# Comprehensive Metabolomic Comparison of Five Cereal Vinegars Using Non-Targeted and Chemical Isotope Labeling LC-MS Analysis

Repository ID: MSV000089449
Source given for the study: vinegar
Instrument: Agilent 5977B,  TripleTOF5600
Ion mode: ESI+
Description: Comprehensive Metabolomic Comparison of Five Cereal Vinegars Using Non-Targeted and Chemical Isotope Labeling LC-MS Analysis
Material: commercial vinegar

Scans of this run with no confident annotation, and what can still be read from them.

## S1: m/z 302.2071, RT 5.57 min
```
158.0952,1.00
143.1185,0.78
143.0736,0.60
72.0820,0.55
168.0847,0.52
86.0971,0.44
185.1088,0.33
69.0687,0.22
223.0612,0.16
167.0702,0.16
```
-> Likely formula C14H27N3O4 ([M+H]+, ion C14H28N3O4+). A better scan would help confirm this.
Ranked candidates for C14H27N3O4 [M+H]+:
- 0.16 Ala-Val-Ile, CCC(C)C(NC(=O)C(NC(=O)C(C)N)C(C)C)C(=O)O
- 0.11 Ala-Val-Leu, CC(C)CC(NC(=O)C(NC(=O)C(C)N)C(C)C)C(=O)O
- 0.73 something else
Peak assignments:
- 185.1088: C12H13N2+
- 143.1185: C7H15N2O+
- 143.0736: C10H9N+•
- 86.0971: C5H12N+
- 72.0820: C4H10N+

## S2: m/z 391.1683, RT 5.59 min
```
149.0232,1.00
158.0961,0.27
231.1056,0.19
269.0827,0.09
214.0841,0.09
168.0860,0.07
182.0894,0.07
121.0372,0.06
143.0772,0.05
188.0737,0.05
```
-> Tentatively O=C1CCC(C(=O)NC(Cc2ccc(O)cc2)C(=O)N2CCCC2C(=O)O)N1 or a related isomer (C19H23N3O6, [M+H]+). The selected precursor is its M+1 isotope peak.

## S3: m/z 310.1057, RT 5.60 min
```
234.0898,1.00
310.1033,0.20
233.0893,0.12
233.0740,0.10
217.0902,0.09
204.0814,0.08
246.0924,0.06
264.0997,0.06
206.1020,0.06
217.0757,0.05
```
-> Candidate ion formulas, none certain: C10H20N3O6S+, score 0.24. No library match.

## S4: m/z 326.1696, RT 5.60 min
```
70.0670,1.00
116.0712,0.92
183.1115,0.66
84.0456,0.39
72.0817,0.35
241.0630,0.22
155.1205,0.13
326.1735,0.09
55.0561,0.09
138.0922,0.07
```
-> Fragments with one fitting formula: 138.0922 C8H12NO+, 116.0712 C5H10NO2+, 84.0456 C4H6NO+, 72.0817 C4H10N+. No confident formula. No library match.

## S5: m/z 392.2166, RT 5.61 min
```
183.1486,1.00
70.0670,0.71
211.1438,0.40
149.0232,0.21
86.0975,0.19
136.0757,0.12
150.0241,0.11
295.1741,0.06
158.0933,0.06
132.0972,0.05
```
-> Tentatively Pro-Leu-Tyr, CC(C)CC(NC(=O)C1CCCN1)C(=O)NC(Cc1ccc(O)cc1)C(=O)O or a related isomer (C20H29N3O5, [M+H]+).
Ranked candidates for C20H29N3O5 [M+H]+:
- 0.25 Pro-Ile-Tyr, CCC(C)C(NC(=O)C1CCCN1)C(=O)NC(Cc1ccc(O)cc1)C(=O)O
- 0.06 Pro-Leu-Tyr, CC(C)CC(NC(=O)C1CCCN1)C(=O)NC(Cc1ccc(O)cc1)C(=O)O
- 0.69 something else
Peak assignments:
- 211.1438: C11H19N2O2+
- 183.1486: C10H19N2O+
- 158.0933: C6H12N3O2+
- 149.0232: C8H5O3+
- 136.0757: C8H10NO+
- 86.0975: C5H12N+

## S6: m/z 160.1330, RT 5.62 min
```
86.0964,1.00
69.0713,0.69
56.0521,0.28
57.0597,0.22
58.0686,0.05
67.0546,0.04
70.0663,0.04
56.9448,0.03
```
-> The ion is C8H18NO2+.

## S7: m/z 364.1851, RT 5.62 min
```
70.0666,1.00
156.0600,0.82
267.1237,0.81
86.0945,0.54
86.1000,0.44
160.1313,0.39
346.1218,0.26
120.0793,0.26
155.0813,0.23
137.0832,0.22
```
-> No confident formula. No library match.

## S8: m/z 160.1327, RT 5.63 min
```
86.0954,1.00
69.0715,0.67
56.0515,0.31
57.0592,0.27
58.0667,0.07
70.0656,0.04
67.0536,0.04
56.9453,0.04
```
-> The ion is C8H18NO2+. Much of the strong signal is not assigned to this ion.

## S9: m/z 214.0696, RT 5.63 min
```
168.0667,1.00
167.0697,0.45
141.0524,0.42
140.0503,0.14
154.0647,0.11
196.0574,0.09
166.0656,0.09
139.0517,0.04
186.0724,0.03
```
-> Tentative composition C12H9N2O2+. The selected precursor is its M+1 isotope peak.

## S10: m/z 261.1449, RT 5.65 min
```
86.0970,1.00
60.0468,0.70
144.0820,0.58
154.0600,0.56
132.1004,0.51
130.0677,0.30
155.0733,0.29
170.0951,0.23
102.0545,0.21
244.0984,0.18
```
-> Likely formula C11H20N2O5 ([M+H]+, ion C11H21N2O5+).

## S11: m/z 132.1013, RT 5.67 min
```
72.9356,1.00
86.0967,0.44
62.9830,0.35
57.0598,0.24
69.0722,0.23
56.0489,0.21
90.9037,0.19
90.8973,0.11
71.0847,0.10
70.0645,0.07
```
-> The ion is C6H14NO2+. Much of the strong signal is not assigned to this ion.

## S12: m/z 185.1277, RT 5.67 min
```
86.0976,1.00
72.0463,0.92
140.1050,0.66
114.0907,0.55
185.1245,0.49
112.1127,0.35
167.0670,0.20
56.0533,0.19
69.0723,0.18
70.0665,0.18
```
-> The ion is C9H17N2O2+. A better scan would help confirm this.

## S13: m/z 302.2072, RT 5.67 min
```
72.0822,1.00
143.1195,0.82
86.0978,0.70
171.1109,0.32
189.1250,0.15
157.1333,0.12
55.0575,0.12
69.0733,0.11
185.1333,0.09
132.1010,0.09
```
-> Tentative composition C14H28N3O4+. This spectrum alone may not be enough to confirm it.

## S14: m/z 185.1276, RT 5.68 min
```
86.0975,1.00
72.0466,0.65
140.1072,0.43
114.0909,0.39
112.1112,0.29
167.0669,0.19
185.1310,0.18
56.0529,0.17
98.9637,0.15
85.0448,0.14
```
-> Likely formula C9H16N2O2 ([M+H]+, ion C9H17N2O2+). Class: Carboxylic acids and derivatives.
Peak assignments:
- 140.1072: C8H14NO+ (CH3NO lost)
- 114.0909: C6H12NO+ (C3H5NO lost)
- 112.1112: C7H14N+ (C2H3NO2 lost)
- 86.0975: C5H12N+ (C4H5NO2 lost)

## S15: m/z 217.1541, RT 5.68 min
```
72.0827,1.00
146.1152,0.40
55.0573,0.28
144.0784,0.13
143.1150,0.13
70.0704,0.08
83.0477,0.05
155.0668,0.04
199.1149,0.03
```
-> Tentative composition C10H21N2O3+. This spectrum alone may not be enough to confirm it. Much of the strong signal is not assigned to this ion.

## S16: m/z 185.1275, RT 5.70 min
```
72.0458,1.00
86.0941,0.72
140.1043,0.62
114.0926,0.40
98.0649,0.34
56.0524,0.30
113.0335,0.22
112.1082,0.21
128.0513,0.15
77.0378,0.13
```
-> Tentative composition C9H17N2O2+. Much of the strong signal is not assigned to this ion.

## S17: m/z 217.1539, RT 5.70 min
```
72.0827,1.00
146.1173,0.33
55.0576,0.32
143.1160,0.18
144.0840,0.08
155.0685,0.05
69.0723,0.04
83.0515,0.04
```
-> Tentative composition C10H21N2O3+. This spectrum alone may not be enough to confirm it. Much of the strong signal is not assigned to this ion.

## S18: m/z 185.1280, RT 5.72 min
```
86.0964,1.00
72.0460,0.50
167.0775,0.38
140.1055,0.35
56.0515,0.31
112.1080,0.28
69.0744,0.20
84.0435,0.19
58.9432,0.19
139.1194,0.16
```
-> Fragments with one fitting formula: 86.0964 C5H12N+. No confident formula. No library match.

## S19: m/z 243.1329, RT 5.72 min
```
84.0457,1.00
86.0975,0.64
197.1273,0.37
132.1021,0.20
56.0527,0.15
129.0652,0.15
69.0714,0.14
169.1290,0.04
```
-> Likely formula C11H18N2O4 ([M+H]+, ion C11H19N2O4+). Class: Carboxylic acids and derivatives.
Ranked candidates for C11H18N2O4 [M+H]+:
- 0.05 3-(5-butan-2-yl-3,6-dioxopiperazin-2-yl)propanoic acid, CCC(C)C1NC(=O)C(CCC(=O)O)NC1=O
- 0.05 PyroglutamylIsoleucine, CCC(C)C(NC(=O)C1CCC(=O)N1)C(=O)O
- 0.05 Pyroglutamylleucine, CC(C)CC(NC(=O)C1CCC(=O)N1)C(=O)O
- 0.85 something else
Peak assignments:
- 197.1273: C10H17N2O2+ (CH2O2 lost)
- 132.1021: C6H14NO2+
- 129.0652: C5H9N2O2+
- 86.0975: C5H12N+

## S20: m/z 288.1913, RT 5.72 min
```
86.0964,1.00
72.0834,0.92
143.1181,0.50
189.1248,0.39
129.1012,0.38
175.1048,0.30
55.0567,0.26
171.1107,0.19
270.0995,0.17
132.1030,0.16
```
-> Fragments with one fitting formula: 132.1030 C6H14NO2+, 86.0964 C5H12N+. No confident formula. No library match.

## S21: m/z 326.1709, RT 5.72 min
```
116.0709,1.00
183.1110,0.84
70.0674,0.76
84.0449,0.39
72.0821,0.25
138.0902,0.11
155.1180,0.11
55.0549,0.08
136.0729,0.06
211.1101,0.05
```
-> Likely formula C15H23N3O5 ([M+H]+, ion C15H24N3O5+).

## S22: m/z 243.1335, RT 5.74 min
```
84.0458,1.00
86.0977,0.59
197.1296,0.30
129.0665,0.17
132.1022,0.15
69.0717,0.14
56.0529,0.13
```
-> Likely formula C11H18N2O4 ([M+H]+, ion C11H19N2O4+).

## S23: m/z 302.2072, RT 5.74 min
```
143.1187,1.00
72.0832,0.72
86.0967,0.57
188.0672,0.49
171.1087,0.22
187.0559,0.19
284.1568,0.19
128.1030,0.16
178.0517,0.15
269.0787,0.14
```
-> Tentative composition C14H28N3O4+.
Ranked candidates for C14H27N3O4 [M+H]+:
- 0.17 Ala-Val-Leu, CC(C)CC(NC(=O)C(NC(=O)C(C)N)C(C)C)C(=O)O
- 0.10 Gly-Ile-Ile, CCC(C)C(NC(=O)C(NC(=O)CN)C(C)CC)C(=O)O
- 0.06 Val-Ala-Ile, CCC(C)C(NC(=O)C(C)NC(=O)C(N)C(C)C)C(=O)O
- 0.06 Gly-Ile-Leu, CCC(C)C(NC(=O)CN)C(=O)NC(CC(C)C)C(=O)O
- 0.04 Gly-Leu-Ile, CCC(C)C(NC(=O)C(CC(C)C)NC(=O)CN)C(=O)O
- 0.57 something else
Peak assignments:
- 188.0672: C6H10N3O4+
- 143.1187: C7H15N2O+
- 86.0967: C5H12N+

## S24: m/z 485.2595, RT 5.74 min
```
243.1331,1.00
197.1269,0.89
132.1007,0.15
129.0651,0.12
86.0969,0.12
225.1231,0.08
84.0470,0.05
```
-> Tentative composition C22H37N4O8+. Class: Carboxylic acids and derivatives.
Peak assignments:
- 243.1331: C11H19N2O4+
- 225.1231: C11H17N2O3+
- 129.0651: C5H9N2O2+
- 86.0969: C5H12N+

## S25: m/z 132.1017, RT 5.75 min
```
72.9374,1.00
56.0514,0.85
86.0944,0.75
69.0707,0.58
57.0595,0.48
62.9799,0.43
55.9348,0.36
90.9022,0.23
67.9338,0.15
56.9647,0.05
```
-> The ion is C6H14NO2+. Much of the strong signal is not assigned to this ion.

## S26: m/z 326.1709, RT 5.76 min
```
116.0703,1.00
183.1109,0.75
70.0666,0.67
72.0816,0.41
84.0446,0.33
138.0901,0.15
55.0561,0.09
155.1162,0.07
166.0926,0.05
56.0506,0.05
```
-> Fragments with one fitting formula: 116.0703 C5H10NO2+, 84.0446 C4H6NO+, 72.0816 C4H10N+. No confident formula. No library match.

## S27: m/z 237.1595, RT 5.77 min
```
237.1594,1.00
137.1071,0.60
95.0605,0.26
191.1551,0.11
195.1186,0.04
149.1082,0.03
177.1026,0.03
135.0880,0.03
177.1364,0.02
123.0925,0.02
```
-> Tentative composition C13H21N2O2+.
Ranked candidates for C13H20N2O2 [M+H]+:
- 0.06 CCCC(C(=O)O)n1c(C)nc2c1CCCC2
- 0.04 Cc1nc2c(n1C(C(=O)O)C(C)C)CCCC2
- 0.90 something else
Peak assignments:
- 237.1594: C13H21N2O2+ precursor
- 191.1551: C12H19N2+ (CH2O2 lost)
- 177.1026: C10H13N2O+ (C3H8O lost)
- 149.1082: C9H13N2+ (C4H8O2 lost)
- 137.1071: C8H13N2+
- 95.0605: C5H7N2+

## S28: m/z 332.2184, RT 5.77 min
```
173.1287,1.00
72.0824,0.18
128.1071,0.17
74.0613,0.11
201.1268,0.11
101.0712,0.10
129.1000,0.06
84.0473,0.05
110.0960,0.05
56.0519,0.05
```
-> Likely formula C15H29N3O5 ([M+H]+, ion C15H30N3O5+).
Ranked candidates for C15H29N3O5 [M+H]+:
- 0.21 Thr-Val-Leu, CC(C)CC(NC(=O)C(NC(=O)C(N)C(C)O)C(C)C)C(=O)O
- 0.09 Thr-Val-Ile, CCC(C)C(NC(=O)C(NC(=O)C(N)C(C)O)C(C)C)C(=O)O
- 0.70 something else
Peak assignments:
- 201.1268: C14H17O+
- 173.1287: C8H17N2O2+
- 128.1071: C7H14NO+
- 110.0960: C7H12N+
- 101.0712: C4H9N2O+
- 74.0613: C3H8NO+

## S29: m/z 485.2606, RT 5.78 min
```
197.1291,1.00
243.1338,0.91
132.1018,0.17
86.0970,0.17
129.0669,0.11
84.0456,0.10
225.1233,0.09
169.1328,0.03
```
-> Tentative composition C22H37N4O8+. Class: Carboxylic acids and derivatives.
Peak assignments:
- 243.1338: C11H19N2O4+
- 225.1233: C11H17N2O3+
- 197.1291: C10H17N2O2+
- 132.1018: C6H14NO2+
- 129.0669: C5H9N2O2+
- 86.0970: C5H12N+
- 84.0456: C4H6NO+

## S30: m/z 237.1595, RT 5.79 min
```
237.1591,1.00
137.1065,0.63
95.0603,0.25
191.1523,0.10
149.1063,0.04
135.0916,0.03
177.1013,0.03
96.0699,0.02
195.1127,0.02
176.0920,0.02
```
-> Tentative composition C13H21N2O2+.
Ranked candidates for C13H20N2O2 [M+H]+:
- 0.06 CCCC(C(=O)O)n1c(C)nc2c1CCCC2
- 0.04 Cc1nc2c(n1C(C(=O)O)C(C)C)CCCC2
- 0.90 something else
Peak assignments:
- 237.1591: C13H21N2O2+ precursor
- 177.1013: C10H13N2O+ (C3H8O lost)
- 149.1063: C9H13N2+ (C4H8O2 lost)
- 137.1065: C8H13N2+
- 135.0916: C8H11N2+
- 95.0603: C5H7N2+
